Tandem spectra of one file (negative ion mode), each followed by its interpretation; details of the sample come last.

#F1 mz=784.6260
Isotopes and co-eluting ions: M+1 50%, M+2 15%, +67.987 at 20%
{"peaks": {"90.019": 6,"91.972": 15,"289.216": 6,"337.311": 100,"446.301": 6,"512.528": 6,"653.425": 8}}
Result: Fragment formulas: 337.311 C22H41O2-, 289.216 C19H29O2-. A weak lead: PE O-40:2, C45H88NO7P, [M-H]-. Retention time: 17.5 min. Energy setting: 27.5.

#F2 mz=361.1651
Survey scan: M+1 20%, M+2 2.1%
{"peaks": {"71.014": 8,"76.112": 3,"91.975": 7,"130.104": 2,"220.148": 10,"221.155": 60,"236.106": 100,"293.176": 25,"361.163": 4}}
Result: By mass alone: 71.014 C3H3O2-. Candidate ion formulas, none certain: C20H25O6- (91% of fragment height). If right, neutral C20H26O6, [M-H]-. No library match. Retention time: 17.6 min. Energy setting: 27.5.

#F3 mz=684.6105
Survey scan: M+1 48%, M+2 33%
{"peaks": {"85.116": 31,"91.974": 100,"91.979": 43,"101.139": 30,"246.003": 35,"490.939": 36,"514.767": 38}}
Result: Reads as inorganic or metal-containing ion. Retention time: 17.7 min. Energy setting: 27.5.

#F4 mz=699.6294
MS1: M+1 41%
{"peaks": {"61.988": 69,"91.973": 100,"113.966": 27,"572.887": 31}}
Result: Reads as inorganic or metal-containing ion. Retention time: 17.8 min. Energy setting: 27.5.

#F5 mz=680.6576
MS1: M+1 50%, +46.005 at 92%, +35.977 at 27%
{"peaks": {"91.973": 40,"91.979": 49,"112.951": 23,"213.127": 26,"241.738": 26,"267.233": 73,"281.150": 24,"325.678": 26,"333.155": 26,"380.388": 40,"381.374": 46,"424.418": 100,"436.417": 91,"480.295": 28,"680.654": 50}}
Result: A weak lead: Cer 43:0;O3, C43H87NO4, [M-H]-. Retention time: 18.0 min. Energy setting: 27.5.

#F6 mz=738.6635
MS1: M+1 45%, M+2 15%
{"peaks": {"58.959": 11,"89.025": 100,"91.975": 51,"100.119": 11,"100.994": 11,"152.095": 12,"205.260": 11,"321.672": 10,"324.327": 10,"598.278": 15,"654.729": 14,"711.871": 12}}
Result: Candidate ion formulas, none certain: C45H88NO6- (46% of fragment height). Assuming C45H88NO6-: assigned ions: 324.327 C21H42NO-, 152.095 C5H14NO4-, 89.025 C3H5O3-. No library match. Retention time: 18.0 min. Energy setting: 27.5.

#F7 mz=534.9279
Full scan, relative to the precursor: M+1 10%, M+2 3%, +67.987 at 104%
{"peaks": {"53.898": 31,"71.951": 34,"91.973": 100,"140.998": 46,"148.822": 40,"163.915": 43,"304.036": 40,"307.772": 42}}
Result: Reads as inorganic or metal-containing ion. Retention time: 18.7 min. Energy setting: 27.5.

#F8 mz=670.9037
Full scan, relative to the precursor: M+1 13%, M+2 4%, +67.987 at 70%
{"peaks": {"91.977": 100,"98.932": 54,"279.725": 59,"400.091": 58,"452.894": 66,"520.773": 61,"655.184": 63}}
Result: Reads as inorganic or metal-containing ion. Retention time: 18.7 min. Energy setting: 27.5.

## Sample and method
Organism: Mus musculus
Mass spectrometer: Thermo Q Exactive Orbitrap
Run details: treatment: vehicle; medium: linoleic acid-enriched diet; material: blood plasma; diet: LA
Data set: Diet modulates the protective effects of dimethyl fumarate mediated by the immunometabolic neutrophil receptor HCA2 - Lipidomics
